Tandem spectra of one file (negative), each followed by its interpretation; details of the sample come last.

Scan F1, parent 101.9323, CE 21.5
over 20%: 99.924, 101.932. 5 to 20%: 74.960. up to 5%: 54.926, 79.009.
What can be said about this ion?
Likely inorganic or metal-containing ion. Estimated probability 0.65. RT 57 s.

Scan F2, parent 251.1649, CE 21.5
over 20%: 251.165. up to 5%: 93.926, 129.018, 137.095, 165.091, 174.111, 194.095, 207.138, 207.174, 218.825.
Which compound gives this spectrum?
Tentative composition C15H23O3-. This scan alone may not settle the call. RT 70 s.

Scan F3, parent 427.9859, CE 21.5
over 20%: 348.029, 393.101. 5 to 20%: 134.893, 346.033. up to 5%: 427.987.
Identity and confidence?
Candidate ion formulas, none certain: C14H10N3O9S2-, score 0.17. Neutral losses: SO3 to 348.029. RT 72 s.

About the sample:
Organism or sample type: Solanum lycopersicum
MS platform: Thermo Q Exactive Plus Orbitrap
This injection: material: roots; extract: isopropanol/chloroform/methanol lipid extraction; strain: Moneymaker; treatment: control (no waterlogging); method: C30 reversed phase, negative mode; chromatography: Reversed phase; Thermo Accucore C30 (150 x 2.1mm,2.6um)
Data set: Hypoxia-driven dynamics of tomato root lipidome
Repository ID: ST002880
